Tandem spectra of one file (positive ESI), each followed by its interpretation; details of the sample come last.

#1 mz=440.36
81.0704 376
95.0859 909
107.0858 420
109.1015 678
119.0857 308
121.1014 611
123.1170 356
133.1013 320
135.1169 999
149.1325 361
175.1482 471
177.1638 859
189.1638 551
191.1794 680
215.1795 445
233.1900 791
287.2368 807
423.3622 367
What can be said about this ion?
Ion formula probably C30H47O2+. The selected precursor is its M+1 isotope peak. tR 8.2 min.

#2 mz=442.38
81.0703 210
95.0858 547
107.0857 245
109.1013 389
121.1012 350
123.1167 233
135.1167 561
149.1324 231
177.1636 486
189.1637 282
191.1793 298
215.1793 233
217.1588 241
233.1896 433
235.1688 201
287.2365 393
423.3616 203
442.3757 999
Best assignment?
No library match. No formula scored well. Small ions: 149.1324 C11H17+, 123.1167 C9H15+, 109.1013 C8H13+, 107.0857 C8H11+, 95.0858 C7H11+, 81.0703 C6H9+. tR 8.3 min.

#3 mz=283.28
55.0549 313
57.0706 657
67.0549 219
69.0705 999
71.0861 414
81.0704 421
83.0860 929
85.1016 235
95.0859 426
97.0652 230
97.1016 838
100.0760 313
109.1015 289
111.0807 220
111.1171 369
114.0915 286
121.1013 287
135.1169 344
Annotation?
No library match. No formula scored well. Small ions: 83.0860 C6H11+, 81.0704 C6H9+, 71.0861 C5H11+, 69.0705 C5H9+. tR 8.3 min.

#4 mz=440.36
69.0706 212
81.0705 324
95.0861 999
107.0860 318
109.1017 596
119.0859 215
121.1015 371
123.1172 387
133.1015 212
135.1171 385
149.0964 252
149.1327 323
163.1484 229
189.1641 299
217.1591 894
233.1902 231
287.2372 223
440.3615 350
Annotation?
Ion formula probably C30H47O2+. The selected precursor is its M+1 isotope peak. tR 8.3 min.

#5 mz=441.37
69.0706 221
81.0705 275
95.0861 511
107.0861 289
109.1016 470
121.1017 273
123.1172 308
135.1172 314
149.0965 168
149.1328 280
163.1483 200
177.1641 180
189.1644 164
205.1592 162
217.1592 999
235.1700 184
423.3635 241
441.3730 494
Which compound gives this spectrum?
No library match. No formula scored well. Small ions: 163.1483 C12H19+, 149.1328 C11H17+, 149.0965 C10H13O+, 123.1172 C9H15+, 109.1016 C8H13+, 107.0861 C8H11+, 95.0861 C7H11+. tR 8.3 min.

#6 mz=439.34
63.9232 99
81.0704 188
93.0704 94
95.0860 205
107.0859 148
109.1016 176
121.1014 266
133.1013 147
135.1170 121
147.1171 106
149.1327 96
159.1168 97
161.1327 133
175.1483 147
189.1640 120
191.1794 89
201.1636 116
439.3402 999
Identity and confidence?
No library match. No formula scored well. Small ions: 161.1327 C12H17+, 159.1168 C12H15+, 149.1327 C11H17+, 147.1171 C11H15+, 109.1016 C8H13+, 107.0859 C8H11+, 95.0860 C7H11+, 93.0704 C7H9+, 81.0704 C6H9+. tR 8.4 min.

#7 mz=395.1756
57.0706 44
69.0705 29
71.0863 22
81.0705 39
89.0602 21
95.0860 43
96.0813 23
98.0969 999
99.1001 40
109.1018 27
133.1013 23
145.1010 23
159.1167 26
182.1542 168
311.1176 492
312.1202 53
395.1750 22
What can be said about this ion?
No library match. No formula scored well. Small ions: 98.0969 C6H12N+. tR 8.4 min.

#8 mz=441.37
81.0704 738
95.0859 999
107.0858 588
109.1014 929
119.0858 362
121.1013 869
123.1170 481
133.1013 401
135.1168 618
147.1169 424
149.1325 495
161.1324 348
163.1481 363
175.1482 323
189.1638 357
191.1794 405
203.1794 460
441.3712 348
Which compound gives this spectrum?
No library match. No formula scored well. Small ions: 163.1481 C12H19+, 161.1324 C12H17+, 149.1325 C11H17+, 147.1169 C11H15+, 123.1170 C9H15+, 119.0858 C9H11+, 109.1014 C8H13+, 107.0858 C8H11+, 95.0859 C7H11+, 81.0704 C6H9+. tR 8.4 min.

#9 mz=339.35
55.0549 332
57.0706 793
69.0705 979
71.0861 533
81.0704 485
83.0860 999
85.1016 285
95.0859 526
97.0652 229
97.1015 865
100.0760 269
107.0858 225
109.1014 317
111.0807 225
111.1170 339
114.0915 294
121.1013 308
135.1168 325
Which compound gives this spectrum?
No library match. No formula scored well. Small ions: 114.0915 C6H12NO+, 111.1170 C8H15+, 111.0807 C7H11O+, 109.1014 C8H13+, 107.0858 C8H11+, 100.0760 C5H10NO+, 97.1015 C7H13+, 97.0652 C6H9O+, 95.0859 C7H11+, 85.1016 C6H13+, 83.0860 C6H11+, 81.0704 C6H9+, 71.0861 C5H11+, 69.0705 C5H9+. tR 8.4 min.

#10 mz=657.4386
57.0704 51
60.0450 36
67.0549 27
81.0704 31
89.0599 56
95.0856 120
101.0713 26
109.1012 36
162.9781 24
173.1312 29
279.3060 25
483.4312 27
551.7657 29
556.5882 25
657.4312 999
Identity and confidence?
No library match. No formula scored well. Small ions: 109.1012 C8H13+, 101.0713 C4H9N2O+, 95.0856 C7H11+, 89.0599 C4H9O2+, 81.0704 C6H9+, 57.0704 C4H9+. Often a marker: 89.0599 (polyethylene glycol unit); isomers are possible. tR 8.5 min.

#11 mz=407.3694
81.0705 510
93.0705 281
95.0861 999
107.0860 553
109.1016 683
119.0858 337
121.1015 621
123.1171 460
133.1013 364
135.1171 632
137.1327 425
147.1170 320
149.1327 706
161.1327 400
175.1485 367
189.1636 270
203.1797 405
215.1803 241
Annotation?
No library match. No formula scored well. Small ions: 161.1327 C12H17+, 149.1327 C11H17+, 147.1170 C11H15+, 137.1327 C10H17+, 123.1171 C9H15+, 119.0858 C9H11+, 109.1016 C8H13+, 107.0860 C8H11+, 95.0861 C7H11+, 93.0705 C7H9+. tR 8.5 min.

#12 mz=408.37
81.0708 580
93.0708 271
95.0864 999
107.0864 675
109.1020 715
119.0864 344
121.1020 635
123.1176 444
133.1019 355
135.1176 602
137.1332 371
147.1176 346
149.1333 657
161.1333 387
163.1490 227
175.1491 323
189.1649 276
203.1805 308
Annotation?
The ion is C30H47+. The selected precursor is its M+1 isotope peak. tR 8.5 min.

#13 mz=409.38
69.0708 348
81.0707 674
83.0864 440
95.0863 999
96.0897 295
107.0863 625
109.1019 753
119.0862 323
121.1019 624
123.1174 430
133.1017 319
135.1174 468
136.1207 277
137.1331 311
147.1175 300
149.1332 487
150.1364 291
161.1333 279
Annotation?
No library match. No formula scored well. Small ions: 147.1175 C11H15+, 137.1331 C10H17+, 123.1174 C9H15+, 119.0862 C9H11+. tR 8.5 min.

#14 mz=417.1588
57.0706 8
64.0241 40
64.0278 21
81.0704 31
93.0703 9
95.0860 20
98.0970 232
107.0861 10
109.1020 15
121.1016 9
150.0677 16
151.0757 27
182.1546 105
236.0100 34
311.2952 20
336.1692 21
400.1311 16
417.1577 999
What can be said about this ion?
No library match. No formula scored well. Small ions: 151.0757 C9H11O2+, 98.0970 C6H12N+, 95.0860 C7H11+, 81.0704 C6H9+. tR 8.5 min.

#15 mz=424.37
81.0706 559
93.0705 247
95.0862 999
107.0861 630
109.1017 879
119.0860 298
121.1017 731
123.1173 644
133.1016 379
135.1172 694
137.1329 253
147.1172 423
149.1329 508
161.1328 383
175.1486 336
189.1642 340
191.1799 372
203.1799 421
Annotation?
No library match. No formula scored well. Small ions: 161.1328 C12H17+, 149.1329 C11H17+, 147.1172 C11H15+, 137.1329 C10H17+, 123.1173 C9H15+, 119.0860 C9H11+, 109.1017 C8H13+, 107.0861 C8H11+, 95.0862 C7H11+, 93.0705 C7H9+. tR 8.5 min.

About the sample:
Species: Euphorbiaceae
MS platform: Q-Exactive Plus
Preparation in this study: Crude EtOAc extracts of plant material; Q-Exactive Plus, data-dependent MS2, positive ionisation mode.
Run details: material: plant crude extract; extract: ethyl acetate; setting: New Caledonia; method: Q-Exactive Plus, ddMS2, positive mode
Title: New Caledonian Euphorbiaceae part1
Accession: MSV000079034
